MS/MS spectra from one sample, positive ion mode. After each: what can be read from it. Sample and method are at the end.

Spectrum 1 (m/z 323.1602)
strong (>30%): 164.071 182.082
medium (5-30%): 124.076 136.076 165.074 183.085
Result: Best ion formula, uncertain: C16H23N2O5+. Confidence 0.51. Eluted at 162 s.
Fragment ions: m/z 182.082 C9H12NO3+; m/z 164.071 C9H10NO2+; m/z 136.076 C8H10NO+; m/z 124.076 C7H10NO+

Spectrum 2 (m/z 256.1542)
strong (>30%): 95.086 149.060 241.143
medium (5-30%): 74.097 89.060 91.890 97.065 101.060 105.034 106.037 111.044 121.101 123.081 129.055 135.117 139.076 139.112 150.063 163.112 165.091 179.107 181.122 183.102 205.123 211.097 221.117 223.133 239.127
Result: Best ion formula, uncertain: C13H22NO4+. Class: Benzene and substituted derivatives. Confidence 0.84. Eluted at 193 s.
Fragment ions: m/z 239.127 C13H19O4+ (loss of NH3); m/z 221.117 C13H17O3+ (loss of H2O + NH3); m/z 211.097 C11H15O4+ (loss of C2H7N); m/z 183.102 C10H15O3+ (loss of C3H7NO); m/z 181.122 C11H17O2+ (loss of C2H5NO2); m/z 179.107 C11H15O2+ (loss of C2H7NO2); m/z 165.091 C10H13O2+ (loss of C3H9NO2); m/z 163.112 C11H15O+ (loss of C2H7NO3); m/z 139.112 C9H15O+; m/z 139.076 C8H11O2+; m/z 135.117 C10H15+; m/z 129.055 C6H9O3+; m/z 123.081 C8H11O+; m/z 121.101 C9H13+; m/z 111.044 C6H7O2+; m/z 105.034 C7H5O+; m/z 101.060 C5H9O2+; m/z 97.065 C6H9O+; m/z 95.086 C7H11+; m/z 89.060 C4H9O2+

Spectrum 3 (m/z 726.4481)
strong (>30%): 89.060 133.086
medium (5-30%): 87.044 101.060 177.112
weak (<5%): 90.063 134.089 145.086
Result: C31H68NO17+; most likely C31H64O17 as [M+NH4]+. No structure assigned. Class: Glycerolipids. Confidence 0.81. Eluted at 169 s.
Fragment ions: m/z 177.112 C8H17O4+; m/z 145.086 C7H13O3+; m/z 133.086 C6H13O3+; m/z 101.060 C5H9O2+; m/z 89.060 C4H9O2+; m/z 87.044 C4H7O2+
Possible structures for C31H64O17 [M+NH4]+ (probability): 7% OCCOCCOCCOCCOCCOCCOCCOCC(O)COCCOCCOCCOCCOCCOCCOCCO (in silico); 3% OCCOCCOCCOCCOCCOCCOCCOCCOCC(O)COCCOCCOCCOCCOCCOCCO (in silico); 90% not listed

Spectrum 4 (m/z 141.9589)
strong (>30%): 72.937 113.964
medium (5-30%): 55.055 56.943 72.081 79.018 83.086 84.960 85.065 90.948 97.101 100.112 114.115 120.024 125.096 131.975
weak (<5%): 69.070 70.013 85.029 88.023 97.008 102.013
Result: Likely inorganic or metal-containing ion. Confidence 0.80. Eluted at 162 s.

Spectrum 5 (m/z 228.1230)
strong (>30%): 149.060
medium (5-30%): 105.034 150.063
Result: [M+NH4]+ of C11H14O4, probably 2-(2-Hydroxyethoxy)ethyl benzoate, O=C(OCCOCCO)c1ccccc1. Class: Benzene and substituted derivatives. Confidence 0.82. Eluted at 193 s.
Fragment ions: m/z 149.060 C9H9O2+ (loss of C2H9NO2); m/z 105.034 C7H5O+ benzoyl
Possible structures for C11H14O4 [M+NH4]+ (probability): 82% 2-(2-Hydroxyethoxy)ethyl benzoate, O=C(OCCOCCO)c1ccccc1; 18% not listed

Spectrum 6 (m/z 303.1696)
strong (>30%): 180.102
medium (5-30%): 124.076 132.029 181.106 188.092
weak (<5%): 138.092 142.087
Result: Best ion formula, uncertain: C17H23N2O3+. Confidence 0.53. Eluted at 173 s.
Fragment ions: m/z 180.102 C10H14NO2+; m/z 124.076 C7H10NO+

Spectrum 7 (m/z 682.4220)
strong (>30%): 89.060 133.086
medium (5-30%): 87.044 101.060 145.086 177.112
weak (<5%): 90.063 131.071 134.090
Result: C29H64NO16+; most likely C29H60O16 as [M+NH4]+. No structure assigned. Confidence 0.79. Eluted at 166 s.
Fragment ions: m/z 177.112 C8H17O4+; m/z 145.086 C7H13O3+; m/z 133.086 C6H13O3+; m/z 101.060 C5H9O2+; m/z 89.060 C4H9O2+; m/z 87.044 C4H7O2+
Possible structures for C29H60O16 [M+NH4]+ (probability): 9% OCCOCCOCCOCCOCCOCCOCCOCC(O)COCCOCCOCCOCCOCCOCCO (in silico); 5% COC(O)COCCOCCOCCOCCOCCOCCOCCOCCOCCOCCOCCOCCOCCO; 3% OCCOCCOCCOCCOCCOCCOCC(O)CC(O)COCCOCCOCCOCCOCCOCCO (in silico); 83% not listed

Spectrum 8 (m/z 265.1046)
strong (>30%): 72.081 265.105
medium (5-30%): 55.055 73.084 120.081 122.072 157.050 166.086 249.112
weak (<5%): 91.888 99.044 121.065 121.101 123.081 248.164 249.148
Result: Best ion formula, uncertain: C12H18NaO5+. A better scan would help confirm this. Much of the strong signal is not assigned to this ion. Eluted at 160 s.

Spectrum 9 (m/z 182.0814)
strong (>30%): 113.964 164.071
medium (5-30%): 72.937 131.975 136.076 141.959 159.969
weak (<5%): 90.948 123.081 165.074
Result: Best ion formula, uncertain: C9H12NO3+. Much of the strong signal is not assigned to this ion. Eluted at 164 s.

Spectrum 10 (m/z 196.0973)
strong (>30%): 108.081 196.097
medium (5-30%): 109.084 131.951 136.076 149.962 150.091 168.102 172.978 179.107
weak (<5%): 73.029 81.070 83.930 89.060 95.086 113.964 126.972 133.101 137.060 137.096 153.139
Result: Best ion formula, uncertain: C10H14NO3+. Confidence 0.78. Eluted at 164 s.
Fragment ions: m/z 196.097 precursor; m/z 168.102 C9H14NO2+ (loss of CO); m/z 150.091 C9H12NO+ (loss of CH2O2); m/z 137.096 C9H13O+ (loss of CHNO2); m/z 136.076 C8H10NO+ (loss of C2H4O2); m/z 108.081 C7H10N+ (loss of C3H4O3); m/z 89.060 C4H9O2+; m/z 81.070 C6H9+
Possible structures for C10H13NO3 [M+H]+ (probability): 14% 3-(5-formyl-2,4-dimethyl-1H-pyrrol-3-yl)propanoic acid, Cc1[nH]c(C=O)c(C)c1CCC(=O)O; 86% not listed

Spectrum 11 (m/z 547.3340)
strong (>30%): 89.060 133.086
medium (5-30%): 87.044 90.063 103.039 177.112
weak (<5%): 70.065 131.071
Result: [M+H]+ of C24H50O13, probably dodecaethylene glycol, OCCOCCOCCOCCOCCOCCOCCOCCOCCOCCOCCOCCO. Class: Organooxygen compounds. Confidence 0.82. Eluted at 165 s.
Fragment ions: m/z 177.112 C8H17O4+; m/z 133.086 C6H13O3+; m/z 103.039 C4H7O3+; m/z 89.060 C4H9O2+; m/z 87.044 C4H7O2+
Possible structures for C24H50O13 [M+H]+ (probability): 82% dodecaethylene glycol, OCCOCCOCCOCCOCCOCCOCCOCCOCCOCCOCCOCCO; 18% not listed

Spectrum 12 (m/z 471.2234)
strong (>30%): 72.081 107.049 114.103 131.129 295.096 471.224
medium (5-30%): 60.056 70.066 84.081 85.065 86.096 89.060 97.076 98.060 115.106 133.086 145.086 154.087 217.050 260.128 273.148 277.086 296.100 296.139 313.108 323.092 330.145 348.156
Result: Best ion formula, uncertain: C24H31N4O6+. Confidence 0.55. Eluted at 176 s.
Fragment ions: m/z 471.224 precursor; m/z 348.156 C17H22N3O5+; m/z 330.145 C17H20N3O4+; m/z 323.092 C19H15O5+; m/z 313.108 C18H17O5+; m/z 296.139 C17H18N3O2+; m/z 295.096 C18H15O4+; m/z 277.086 C18H13O3+; m/z 273.148 C17H21O3+; m/z 260.128 C15H18NO3+; m/z 217.050 C12H9O4+; m/z 154.087 C8H12NO2+; m/z 145.086 C7H13O3+; m/z 131.129 C5H15N4+; m/z 114.103 C5H12N3+; m/z 107.049 C7H7O+; m/z 98.060 C5H8NO+; m/z 97.076 C5H9N2+; m/z 86.096 C5H12N+; m/z 85.065 C5H9O+; m/z 84.081 C5H10N+; m/z 72.081 C4H10N+; m/z 70.066 C4H8N+

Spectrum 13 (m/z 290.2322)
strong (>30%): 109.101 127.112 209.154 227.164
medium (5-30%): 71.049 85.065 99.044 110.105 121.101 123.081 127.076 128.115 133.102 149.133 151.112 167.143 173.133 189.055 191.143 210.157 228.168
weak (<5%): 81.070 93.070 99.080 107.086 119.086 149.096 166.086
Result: C15H32NO4+; most likely C15H28O4 as [M+NH4]+. No structure assigned. Confidence 0.85. Eluted at 174 s.
Fragment ions: m/z 227.164 C13H23O3+ (loss of C2H9NO); m/z 209.154 C13H21O2+ (loss of C2H11NO2); m/z 191.143 C13H19O+ (loss of C2H13NO3); m/z 173.133 C13H17+; m/z 151.112 C10H15O+; m/z 149.133 C11H17+; m/z 133.102 C10H13+; m/z 127.112 C8H15O+; m/z 127.076 C7H11O2+; m/z 123.081 C8H11O+; m/z 121.101 C9H13+; m/z 109.101 C8H13+; m/z 107.086 C8H11+; m/z 99.080 C6H11O+; m/z 99.044 C5H7O2+; m/z 85.065 C5H9O+; m/z 71.049 C4H7O+

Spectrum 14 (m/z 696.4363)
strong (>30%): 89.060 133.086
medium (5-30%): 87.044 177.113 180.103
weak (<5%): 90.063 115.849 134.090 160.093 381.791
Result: [M+NH4]+ of C30H62O16, probably HO-PEG15-OH, OCCOCCOCCOCCOCCOCCOCCOCCOCCOCCOCCOCCOCCOCCOCCO. Class: Organooxygen compounds. Confidence 0.86. Eluted at 176 s.
Fragment ions: m/z 180.103 C10H14NO2+; m/z 177.113 C8H17O4+; m/z 133.086 C6H13O3+; m/z 89.060 C4H9O2+; m/z 87.044 C4H7O2+
Possible structures for C30H62O16 [M+NH4]+ (probability): 86% HO-PEG15-OH, OCCOCCOCCOCCOCCOCCOCCOCCOCCOCCOCCOCCOCCOCCOCCO; 14% not listed

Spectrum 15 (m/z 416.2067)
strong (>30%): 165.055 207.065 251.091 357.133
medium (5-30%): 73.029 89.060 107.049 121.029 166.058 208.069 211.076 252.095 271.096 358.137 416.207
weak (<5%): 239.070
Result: Best ion formula, uncertain: C23H30NO6+. Confidence 0.55. Eluted at 181 s.
Fragment ions: m/z 416.207 precursor; m/z 357.133 C20H21O6+ (loss of C3H9N); m/z 271.096 C16H15O4+; m/z 251.091 C13H15O5+; m/z 239.070 C15H11O3+; m/z 211.076 C14H11O2+; m/z 207.065 C11H11O4+; m/z 165.055 C9H9O3+; m/z 121.029 C7H5O2+; m/z 107.049 C7H7O+; m/z 73.029 C3H5O2+

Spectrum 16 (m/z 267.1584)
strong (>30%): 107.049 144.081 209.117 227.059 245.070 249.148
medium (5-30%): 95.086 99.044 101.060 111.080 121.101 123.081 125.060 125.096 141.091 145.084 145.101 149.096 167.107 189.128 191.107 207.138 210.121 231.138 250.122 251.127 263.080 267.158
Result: The ion is C15H23O4+. Confidence 0.99. Eluted at 184 s.
Fragment ions: m/z 267.158 precursor; m/z 249.148 C15H21O3+ (loss of H2O); m/z 231.138 C15H19O2+ (loss of 2 H2O); m/z 209.117 C12H17O3+ (loss of C3H6O); m/z 207.138 C13H19O2+ (loss of C2H4O2); m/z 191.107 C12H15O2+ (loss of C3H8O2); m/z 189.128 C13H17O+ (loss of C2H6O3); m/z 167.107 C10H15O2+; m/z 149.096 C10H13O+; m/z 145.101 C11H13+; m/z 141.091 C8H13O2+; m/z 125.096 C8H13O+; m/z 125.060 C7H9O2+; m/z 123.081 C8H11O+; m/z 121.101 C9H13+; m/z 111.080 C7H11O+; m/z 107.049 C7H7O+; m/z 101.060 C5H9O2+; m/z 99.044 C5H7O2+; m/z 95.086 C7H11+

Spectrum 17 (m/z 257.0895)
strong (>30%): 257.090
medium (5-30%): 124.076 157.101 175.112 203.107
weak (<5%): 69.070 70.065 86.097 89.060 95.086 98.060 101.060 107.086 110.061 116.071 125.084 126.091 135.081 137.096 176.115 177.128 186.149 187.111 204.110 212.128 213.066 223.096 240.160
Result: The ion is C12H14N2NaO3+. Another ion of the same compound would help confirm this. Eluted at 167 s.

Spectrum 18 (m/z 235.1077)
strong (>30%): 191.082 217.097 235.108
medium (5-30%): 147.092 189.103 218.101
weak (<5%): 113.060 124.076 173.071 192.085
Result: Tentatively 4-(2-hydroxyethyl)-6,7-dimethyl-1H-quinoxaline-2,3-dione, Cc1cc2[nH]c(=O)c(=O)n(CCO)c2cc1C (C12H14N2O3, [M+H]+). Confidence 0.56. Eluted at 166 s.
Fragment ions: m/z 235.108 precursor; m/z 217.097 C12H13N2O2+ (loss of H2O); m/z 191.082 C10H11N2O2+ (loss of C2H4O); m/z 189.103 C11H13N2O+ (loss of CH2O2); m/z 147.092 C9H11N2+ (loss of C3H4O3); m/z 124.076 C7H10NO+
Possible structures for C12H14N2O3 [M+H]+ (probability): 56% 4-(2-hydroxyethyl)-6,7-dimethyl-1H-quinoxaline-2,3-dione, Cc1cc2[nH]c(=O)c(=O)n(CCO)c2cc1C; 44% not listed

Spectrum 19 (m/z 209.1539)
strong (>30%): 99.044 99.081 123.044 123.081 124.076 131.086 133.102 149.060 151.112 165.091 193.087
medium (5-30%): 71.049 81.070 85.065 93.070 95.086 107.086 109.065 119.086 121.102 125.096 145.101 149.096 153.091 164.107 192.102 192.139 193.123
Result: Best ion formula, uncertain: C13H21O2+. Confidence 0.86. Eluted at 164 s.
Fragment ions: m/z 193.123 C12H17O2+ (loss of CH4); m/z 165.091 C10H13O2+ (loss of C3H8); m/z 153.091 C9H13O2+ (loss of C4H8); m/z 151.112 C10H15O+ (loss of C3H6O); m/z 149.096 C10H13O+ (loss of C3H8O); m/z 145.101 C11H13+ (loss of C2H8O2); m/z 133.102 C10H13+ (loss of C3H8O2); m/z 131.086 C10H11+ (loss of C3H10O2); m/z 125.096 C8H13O+ (loss of C5H8O); m/z 123.081 C8H11O+ (loss of C5H10O); m/z 123.044 C7H7O2+ (loss of C6H14); m/z 121.102 C9H13+ (loss of C4H8O2); m/z 119.086 C9H11+ (loss of C4H10O2); m/z 109.065 C7H9O+; m/z 107.086 C8H11+; m/z 99.081 C6H11O+; m/z 99.044 C5H7O2+; m/z 95.086 C7H11+; m/z 93.070 C7H9+; m/z 85.065 C5H9O+; m/z 81.070 C6H9+; m/z 71.049 C4H7O+
Possible structures for C13H20O2 [M+H]+ (probability): 7% CC1CC=C2C(C)(C)CC(=O)CC2(C)O1; 3% CC1=CC(=O)CC(C)(C)C1C=CC(C)O; 90% not listed

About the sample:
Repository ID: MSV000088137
